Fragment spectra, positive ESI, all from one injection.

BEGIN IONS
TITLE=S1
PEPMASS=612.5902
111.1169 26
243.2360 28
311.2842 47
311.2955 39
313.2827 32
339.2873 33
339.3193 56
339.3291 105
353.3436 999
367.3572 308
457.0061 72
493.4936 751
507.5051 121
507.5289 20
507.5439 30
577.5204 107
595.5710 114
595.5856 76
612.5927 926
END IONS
Best ion formula, uncertain: C38H78NO4+. Retention time: 9.4 min.
Peaks:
353.3436 C23H45O2+
367.3572 C24H47O2+
612.5927 C38H78NO4+ precursor

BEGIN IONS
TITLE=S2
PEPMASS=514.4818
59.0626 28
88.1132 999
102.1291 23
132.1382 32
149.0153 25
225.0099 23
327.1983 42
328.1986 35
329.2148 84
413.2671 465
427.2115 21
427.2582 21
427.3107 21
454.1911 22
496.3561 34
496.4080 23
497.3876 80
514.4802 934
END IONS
Best ion formula, uncertain: C31H64NO4+. This spectrum alone may not be enough to confirm it. Estimated probability 0.51. Retention time: 9.6 min.

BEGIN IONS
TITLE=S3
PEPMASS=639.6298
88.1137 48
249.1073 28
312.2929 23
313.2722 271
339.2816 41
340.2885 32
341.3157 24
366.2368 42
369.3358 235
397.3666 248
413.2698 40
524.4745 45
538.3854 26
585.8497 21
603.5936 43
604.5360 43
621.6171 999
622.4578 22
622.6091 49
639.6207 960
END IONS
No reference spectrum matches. Tentative formulas, best first: C41H83O4+ 0.96. Top candidate: [M+H]+ of C41H82O4. Under C41H83O4+: peaks explained: 621.6171 C41H81O3+, 397.3666 C25H49O3+, 369.3358 C23H45O3+, 313.2722 C19H37O3+. Mass differences fit H2O to 621.6171. Retention time: 9.6 min.

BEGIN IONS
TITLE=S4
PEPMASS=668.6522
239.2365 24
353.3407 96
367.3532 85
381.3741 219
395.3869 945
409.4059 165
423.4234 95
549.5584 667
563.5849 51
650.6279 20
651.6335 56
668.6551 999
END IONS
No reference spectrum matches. Tentative formulas, best first: C42H86NO4+ 0.61. Under C42H86NO4+: peaks explained: 651.6335 C42H83O4+, 549.5584 C37H73O2+, 409.4059 C27H53O2+, 395.3869 C26H51O2+, 381.3741 C25H49O2+, 353.3407 C23H45O2+. Retention time: 10.1 min.

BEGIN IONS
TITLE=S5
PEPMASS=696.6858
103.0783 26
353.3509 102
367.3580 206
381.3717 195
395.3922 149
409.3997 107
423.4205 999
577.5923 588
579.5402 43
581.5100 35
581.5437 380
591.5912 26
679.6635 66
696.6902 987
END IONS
Best ion formula, uncertain: C44H90NO4+. Estimated probability 0.70. Retention time: 10.4 min.
Peaks:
367.3580 C24H47O2+
381.3717 C25H49O2+
423.4205 C28H55O2+
577.5923 C39H77O2+
679.6635 C44H87O4+
696.6902 C44H90NO4+ precursor

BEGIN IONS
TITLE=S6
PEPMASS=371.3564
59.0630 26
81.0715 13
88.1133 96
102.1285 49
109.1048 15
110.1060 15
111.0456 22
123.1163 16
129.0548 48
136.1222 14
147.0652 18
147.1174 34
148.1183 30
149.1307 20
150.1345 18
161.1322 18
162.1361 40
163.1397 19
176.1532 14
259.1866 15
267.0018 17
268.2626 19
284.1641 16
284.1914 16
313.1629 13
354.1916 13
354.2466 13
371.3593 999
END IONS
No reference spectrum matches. No formula scored well. Fragments with one fitting formula: 161.1322 C12H17+, 147.1174 C11H15+, 123.1163 C9H15+, 102.1285 C6H16N+, 88.1133 C5H14N+. Retention time: 11.2 min.

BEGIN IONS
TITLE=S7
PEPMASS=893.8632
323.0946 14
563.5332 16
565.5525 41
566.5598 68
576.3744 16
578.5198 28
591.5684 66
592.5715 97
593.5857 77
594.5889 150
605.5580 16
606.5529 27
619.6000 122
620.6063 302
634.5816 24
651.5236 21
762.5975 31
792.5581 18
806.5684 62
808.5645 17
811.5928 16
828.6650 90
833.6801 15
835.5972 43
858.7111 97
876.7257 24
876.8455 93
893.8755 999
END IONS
Best ion formula, uncertain: C56H113N2O5+. Estimated probability 0.52. Retention time: 11.4 min.
Peaks:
565.5525 C37H73O3+
591.5684 C39H75O3+
593.5857 C39H77O3+
619.6000 C41H79O3+
893.8755 C56H113N2O5+ precursor

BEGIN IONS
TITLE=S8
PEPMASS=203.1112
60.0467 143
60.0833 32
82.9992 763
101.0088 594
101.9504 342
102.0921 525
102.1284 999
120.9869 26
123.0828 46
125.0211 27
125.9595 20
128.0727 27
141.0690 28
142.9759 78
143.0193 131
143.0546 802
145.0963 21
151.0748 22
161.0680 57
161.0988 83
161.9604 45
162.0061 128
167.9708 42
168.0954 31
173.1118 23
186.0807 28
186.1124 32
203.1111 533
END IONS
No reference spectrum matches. No formula scored well. Retention time: 11.5 min.

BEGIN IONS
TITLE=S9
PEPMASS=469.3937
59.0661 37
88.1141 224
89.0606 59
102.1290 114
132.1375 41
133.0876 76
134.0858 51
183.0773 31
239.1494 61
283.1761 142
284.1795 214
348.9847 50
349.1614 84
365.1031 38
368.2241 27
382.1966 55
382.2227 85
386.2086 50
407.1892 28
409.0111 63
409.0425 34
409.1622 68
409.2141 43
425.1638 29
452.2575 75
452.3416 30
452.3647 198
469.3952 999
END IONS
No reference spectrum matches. No formula scored well. Fragments with one fitting formula: 132.1375 C7H18NO+, 102.1290 C6H16N+, 89.0606 C4H9O2+. Retention time: 11.8 min.

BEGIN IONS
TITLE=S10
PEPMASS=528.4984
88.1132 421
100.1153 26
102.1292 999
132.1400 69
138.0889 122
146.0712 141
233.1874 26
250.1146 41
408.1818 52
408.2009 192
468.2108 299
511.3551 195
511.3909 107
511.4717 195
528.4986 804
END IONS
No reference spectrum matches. No formula scored well. Mass differences fit NH3 to 511.4717. Fragments with one fitting formula: 88.1132 C5H14N+. Retention time: 12.1 min.

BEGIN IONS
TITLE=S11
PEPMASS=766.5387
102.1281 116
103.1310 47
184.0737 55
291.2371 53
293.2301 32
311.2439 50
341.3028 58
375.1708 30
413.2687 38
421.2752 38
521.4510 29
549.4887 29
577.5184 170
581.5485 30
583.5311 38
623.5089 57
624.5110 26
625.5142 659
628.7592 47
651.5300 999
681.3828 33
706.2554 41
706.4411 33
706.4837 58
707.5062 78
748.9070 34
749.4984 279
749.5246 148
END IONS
Best ion formula, uncertain: C43H77NO8P+. Retention time: 12.1 min.

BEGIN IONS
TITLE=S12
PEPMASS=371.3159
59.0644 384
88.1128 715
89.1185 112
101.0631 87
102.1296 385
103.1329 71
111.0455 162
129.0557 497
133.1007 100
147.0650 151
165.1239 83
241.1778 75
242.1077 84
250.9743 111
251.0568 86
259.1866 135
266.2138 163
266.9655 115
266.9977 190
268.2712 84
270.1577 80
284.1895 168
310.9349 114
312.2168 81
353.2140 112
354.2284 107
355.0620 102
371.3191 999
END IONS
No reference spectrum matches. No formula scored well. Fragments with one fitting formula: 133.1007 C10H13+, 88.1128 C5H14N+. Retention time: 12.2 min.

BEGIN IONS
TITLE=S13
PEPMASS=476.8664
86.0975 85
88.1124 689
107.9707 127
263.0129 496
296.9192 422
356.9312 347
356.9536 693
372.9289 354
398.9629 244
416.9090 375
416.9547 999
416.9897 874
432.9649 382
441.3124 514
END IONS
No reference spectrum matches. No formula scored well. Fragments with one fitting formula: 88.1124 C5H14N+, 86.0975 C5H12N+. Retention time: 13.2 min.

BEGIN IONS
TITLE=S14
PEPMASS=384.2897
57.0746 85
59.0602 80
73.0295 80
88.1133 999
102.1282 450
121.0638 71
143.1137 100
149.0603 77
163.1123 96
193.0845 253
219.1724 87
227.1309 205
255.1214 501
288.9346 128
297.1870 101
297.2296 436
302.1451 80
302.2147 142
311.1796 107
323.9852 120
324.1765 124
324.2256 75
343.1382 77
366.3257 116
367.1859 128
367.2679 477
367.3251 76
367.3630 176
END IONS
Best ion formula, uncertain: C25H38NO2+. Retention time: 13.3 min.

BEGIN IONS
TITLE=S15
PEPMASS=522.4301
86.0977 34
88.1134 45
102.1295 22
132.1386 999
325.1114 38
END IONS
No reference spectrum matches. Tentative formulas, best first: C35H56NO2+ 0.47. Fragments with one fitting formula: 132.1386 C7H18NO+. Retention time: 14.1 min.

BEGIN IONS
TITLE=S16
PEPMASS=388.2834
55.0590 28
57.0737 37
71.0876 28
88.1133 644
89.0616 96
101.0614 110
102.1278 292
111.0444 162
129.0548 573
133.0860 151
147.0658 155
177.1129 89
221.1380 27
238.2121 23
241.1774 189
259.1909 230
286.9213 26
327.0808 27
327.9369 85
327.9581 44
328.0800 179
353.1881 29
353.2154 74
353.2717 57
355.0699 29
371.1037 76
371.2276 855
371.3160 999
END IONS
Best ion formula, uncertain: C24H38NO3+. This spectrum alone may not be enough to confirm it. Retention time: 14.6 min.

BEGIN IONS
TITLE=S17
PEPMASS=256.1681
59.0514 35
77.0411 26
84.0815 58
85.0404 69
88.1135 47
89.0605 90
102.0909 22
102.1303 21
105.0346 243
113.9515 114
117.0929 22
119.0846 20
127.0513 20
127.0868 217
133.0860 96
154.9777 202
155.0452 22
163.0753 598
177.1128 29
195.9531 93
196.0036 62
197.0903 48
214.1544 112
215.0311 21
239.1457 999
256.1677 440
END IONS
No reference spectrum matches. No formula scored well. Fragments with one fitting formula: 89.0605 C4H9O2+, 85.0404 C3H5N2O+, 84.0815 C5H10N+. Retention time: 15.9 min.

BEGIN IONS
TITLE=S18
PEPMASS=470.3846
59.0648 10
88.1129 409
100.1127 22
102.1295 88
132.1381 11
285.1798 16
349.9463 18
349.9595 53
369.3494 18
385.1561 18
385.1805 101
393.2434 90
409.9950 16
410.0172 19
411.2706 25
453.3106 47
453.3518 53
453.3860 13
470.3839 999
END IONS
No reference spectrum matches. No formula scored well. Fragments with one fitting formula: 100.1127 C6H14N+, 88.1129 C5H14N+. Retention time: 16.0 min.

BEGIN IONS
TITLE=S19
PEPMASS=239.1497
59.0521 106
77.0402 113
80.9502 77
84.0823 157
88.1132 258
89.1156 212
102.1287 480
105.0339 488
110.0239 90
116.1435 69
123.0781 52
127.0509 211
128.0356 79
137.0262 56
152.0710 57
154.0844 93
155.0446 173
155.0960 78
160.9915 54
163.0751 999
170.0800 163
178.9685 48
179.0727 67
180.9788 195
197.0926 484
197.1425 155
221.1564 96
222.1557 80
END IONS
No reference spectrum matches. No formula scored well. Fragments with one fitting formula: 116.1435 C7H18N+, 110.0239 C5H4NO2+, 102.1287 C6H16N+, 88.1132 C5H14N+. Retention time: 16.2 min.

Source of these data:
Organism: Mus musculus
Run details: health: control; material: retina; genotype: db/m; enos background: +/+
Project: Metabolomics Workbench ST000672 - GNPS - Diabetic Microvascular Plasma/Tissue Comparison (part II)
